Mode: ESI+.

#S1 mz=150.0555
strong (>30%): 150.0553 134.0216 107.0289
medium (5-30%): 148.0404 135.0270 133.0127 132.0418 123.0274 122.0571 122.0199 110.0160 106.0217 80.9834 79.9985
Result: Ion formula probably C8H8NO2+. Much of the strong signal is not assigned to this ion. It comes off at 2.3 min.

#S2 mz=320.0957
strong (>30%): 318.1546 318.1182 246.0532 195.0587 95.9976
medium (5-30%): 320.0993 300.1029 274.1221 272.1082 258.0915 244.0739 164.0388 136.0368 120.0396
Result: Unassigned. It comes off at 2.4 min.

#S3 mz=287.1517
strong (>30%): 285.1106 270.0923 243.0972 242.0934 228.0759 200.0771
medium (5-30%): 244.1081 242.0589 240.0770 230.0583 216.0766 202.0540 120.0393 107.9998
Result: Precursor loses C2H7N to 242.0934, C3H9N to 228.0759. It comes off at 2.5 min.

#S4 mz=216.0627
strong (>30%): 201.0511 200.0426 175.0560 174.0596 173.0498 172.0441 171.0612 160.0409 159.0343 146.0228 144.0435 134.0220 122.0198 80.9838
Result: No annotation. It comes off at 2.5 min.

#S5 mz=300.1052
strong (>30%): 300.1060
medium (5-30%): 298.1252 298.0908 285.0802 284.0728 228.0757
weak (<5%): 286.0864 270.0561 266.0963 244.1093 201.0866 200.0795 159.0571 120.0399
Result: No confident match or formula. It comes off at 2.6 min.

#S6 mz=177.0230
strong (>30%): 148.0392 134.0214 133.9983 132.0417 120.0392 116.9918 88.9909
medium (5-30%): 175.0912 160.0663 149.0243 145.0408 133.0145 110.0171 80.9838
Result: Probably not a sample metabolite as such: calcium adduct ion, CaC5H12NOCl+. It comes off at 2.6 min.

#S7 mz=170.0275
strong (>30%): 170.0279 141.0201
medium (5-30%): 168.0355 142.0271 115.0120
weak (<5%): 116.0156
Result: Probably not a sample metabolite as such: calcium adduct ion, CaC9H8N+. It comes off at 2.6 min.

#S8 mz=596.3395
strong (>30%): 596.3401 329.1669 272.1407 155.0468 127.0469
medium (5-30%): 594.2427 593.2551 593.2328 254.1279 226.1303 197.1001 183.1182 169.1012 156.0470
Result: Fragments with one fitting formula: 169.1012 C13H13+. It comes off at 2.7 min.

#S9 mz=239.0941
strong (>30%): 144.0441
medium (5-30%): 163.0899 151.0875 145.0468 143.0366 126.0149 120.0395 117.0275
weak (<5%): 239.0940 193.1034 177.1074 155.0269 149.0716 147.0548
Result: Tentative formulas, best first: C13H11N4O+, score 0.18. It comes off at 2.7 min.

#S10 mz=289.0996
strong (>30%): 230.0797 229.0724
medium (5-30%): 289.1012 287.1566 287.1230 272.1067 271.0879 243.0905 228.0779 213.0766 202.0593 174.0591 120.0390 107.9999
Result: Precursor loses H2O to 271.0879. Tentative formulas, best first: C15H14FN2O3+, score 0.55. Top candidate: [M+H]+ of C15H13FN2O3. Assuming C15H14FN2O3+: fragment formulas: 271.0879 C15H12FN2O2+, 230.0797 C13H12NO3+. It comes off at 2.9 min.

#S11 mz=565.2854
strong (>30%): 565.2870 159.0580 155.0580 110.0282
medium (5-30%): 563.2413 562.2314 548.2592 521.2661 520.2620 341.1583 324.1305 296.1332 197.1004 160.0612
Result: Precursor loses NH3 to 548.2592, CH3NO to 520.2620. It comes off at 2.9 min.

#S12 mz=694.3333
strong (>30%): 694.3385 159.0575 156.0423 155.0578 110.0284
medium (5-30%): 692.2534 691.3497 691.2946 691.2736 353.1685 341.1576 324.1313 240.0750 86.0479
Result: No confident match or formula. It comes off at 3.0 min.

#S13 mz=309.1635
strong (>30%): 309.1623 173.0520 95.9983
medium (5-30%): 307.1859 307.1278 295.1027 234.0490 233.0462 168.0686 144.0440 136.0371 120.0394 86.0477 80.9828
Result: Probably not a sample metabolite as such: calcium adduct ion, CaC10H29N4O2S+. It comes off at 3.1 min.

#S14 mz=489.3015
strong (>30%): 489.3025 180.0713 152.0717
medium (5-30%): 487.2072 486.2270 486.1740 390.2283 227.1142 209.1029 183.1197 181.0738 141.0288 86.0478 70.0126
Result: Fragments with one fitting formula: 152.0717 C8H10NO2+, 141.0288 C5H5N2O3+. It comes off at 3.1 min.

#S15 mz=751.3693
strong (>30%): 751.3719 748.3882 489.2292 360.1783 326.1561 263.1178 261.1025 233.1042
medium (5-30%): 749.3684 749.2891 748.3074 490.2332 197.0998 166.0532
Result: Ion formula probably C38H51N6O10+. The call may need more than this one scan. It comes off at 3.1 min.
Structure candidates for C38H50N6O10 [M+H]+, most likely first: CC(C)C(NC(=O)C1CCCN1C(=O)C(N)Cc1ccc(O)cc1)C(=O)NC(CCC(=O)O)C(=O)N1CCCC1C(=O)NC(Cc1ccccc1)C(=O)O, p=0.42; not listed, p=0.58
Annotated peaks: 166.0532 C11H6N2+•; 233.1042 C11H13N4O2+; 263.1178 C17H15N2O+

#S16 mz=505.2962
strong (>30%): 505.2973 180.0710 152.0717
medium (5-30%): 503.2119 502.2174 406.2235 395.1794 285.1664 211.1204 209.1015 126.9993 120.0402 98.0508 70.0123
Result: Fragments with one fitting formula: 152.0717 C8H10NO2+. It comes off at 3.2 min.

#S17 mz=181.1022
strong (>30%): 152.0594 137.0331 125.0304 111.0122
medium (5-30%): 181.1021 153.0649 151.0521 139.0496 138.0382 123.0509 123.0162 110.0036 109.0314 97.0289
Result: No annotation. It comes off at 3.3 min.

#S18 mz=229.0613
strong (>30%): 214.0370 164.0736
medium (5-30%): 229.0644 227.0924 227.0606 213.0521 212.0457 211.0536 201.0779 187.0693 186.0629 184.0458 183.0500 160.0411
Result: Ion formula probably C12H9N2O3+. A better scan would help confirm this. Much of the strong signal is not assigned to this ion. It comes off at 3.4 min.

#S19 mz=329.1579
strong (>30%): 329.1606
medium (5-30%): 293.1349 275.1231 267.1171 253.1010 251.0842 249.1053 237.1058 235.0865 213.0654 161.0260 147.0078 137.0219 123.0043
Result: Precursor loses 2 H2O to 293.1349. It comes off at 3.6 min.

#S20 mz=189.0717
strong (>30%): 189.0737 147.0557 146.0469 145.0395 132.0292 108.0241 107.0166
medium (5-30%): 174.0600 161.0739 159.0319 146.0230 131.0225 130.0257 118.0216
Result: Not annotated. It comes off at 3.6 min.

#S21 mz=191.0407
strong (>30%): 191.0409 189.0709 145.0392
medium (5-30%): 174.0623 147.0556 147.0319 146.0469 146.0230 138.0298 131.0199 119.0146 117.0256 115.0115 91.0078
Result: Precursor loses C2H4O2 to 131.0199. It comes off at 3.8 min.

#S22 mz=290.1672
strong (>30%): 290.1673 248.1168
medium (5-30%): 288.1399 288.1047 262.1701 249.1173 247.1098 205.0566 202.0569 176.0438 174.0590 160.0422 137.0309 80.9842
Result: Precursor loses CO to 262.1701. Tentative formulas, best first: C19H20N3+, score 0.12. It comes off at 3.9 min.

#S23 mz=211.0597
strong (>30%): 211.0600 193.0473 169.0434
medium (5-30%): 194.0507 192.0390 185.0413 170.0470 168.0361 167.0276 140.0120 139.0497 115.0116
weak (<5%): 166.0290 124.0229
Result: Precursor loses H2O to 193.0473. Fragments with one fitting formula: 139.0497 C6H7N2O2+. It comes off at 4.1 min.

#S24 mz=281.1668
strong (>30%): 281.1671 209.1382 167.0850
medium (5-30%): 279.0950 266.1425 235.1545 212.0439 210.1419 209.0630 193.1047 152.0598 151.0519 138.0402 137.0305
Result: Ion formula probably C18H21N2O+. A better scan would help confirm this. It comes off at 4.2 min.

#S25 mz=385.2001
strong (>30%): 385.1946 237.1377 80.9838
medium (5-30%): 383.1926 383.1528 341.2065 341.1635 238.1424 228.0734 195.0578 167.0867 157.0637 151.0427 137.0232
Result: Fragments with one fitting formula: 167.0867 C13H11+. It comes off at 4.3 min.

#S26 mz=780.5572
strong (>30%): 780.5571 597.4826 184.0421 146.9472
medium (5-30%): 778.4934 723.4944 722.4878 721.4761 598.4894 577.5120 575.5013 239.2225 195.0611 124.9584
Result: Ion formula probably C42H80NNaO8P+. Class: Glycerophospholipids. It comes off at 6.1 min.
Annotated peaks: 146.9472 C3O5P+; 598.4894 C33H70NNaO4P+; 721.4761 C39H71NaO8P+; 722.4878 C39H72NaO8P+•; 723.4944 C39H73NaO8P+; 780.5571 precursor

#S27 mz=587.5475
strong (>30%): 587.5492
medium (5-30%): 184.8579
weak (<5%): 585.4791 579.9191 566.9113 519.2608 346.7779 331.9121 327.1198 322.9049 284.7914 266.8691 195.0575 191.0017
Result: Reads as inorganic or metal-containing ion. A better scan would help confirm this. It comes off at 6.9 min.

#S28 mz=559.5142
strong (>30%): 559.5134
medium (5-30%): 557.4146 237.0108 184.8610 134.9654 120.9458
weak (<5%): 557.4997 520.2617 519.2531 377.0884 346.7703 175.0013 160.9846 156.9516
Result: Reads as inorganic or metal-containing ion. A better scan would help confirm this. It comes off at 7.3 min.

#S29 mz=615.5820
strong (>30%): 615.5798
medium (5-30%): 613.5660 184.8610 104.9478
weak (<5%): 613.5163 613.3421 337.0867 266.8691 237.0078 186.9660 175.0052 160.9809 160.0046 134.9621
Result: Reads as inorganic or metal-containing ion. A better scan would help confirm this. It comes off at 7.4 min.

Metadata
Instrument: impact HD
Study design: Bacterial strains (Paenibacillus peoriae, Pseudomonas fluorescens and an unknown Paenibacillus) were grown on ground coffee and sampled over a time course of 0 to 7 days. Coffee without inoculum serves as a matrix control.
Preparation in this study: Extraction with 50% methanol-water; UPLC with Kinetex 1.7 um C18 column (50x2.1 mm); Bruker Maxis Impact Q-TOF, ESI positive mode, MS/MS.
Time: day 0
Run type: medium control
Extract: 50% methanol in water
Material: ground coffee culture extract
Study: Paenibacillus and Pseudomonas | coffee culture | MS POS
Tags: Coffee, Microbial culture
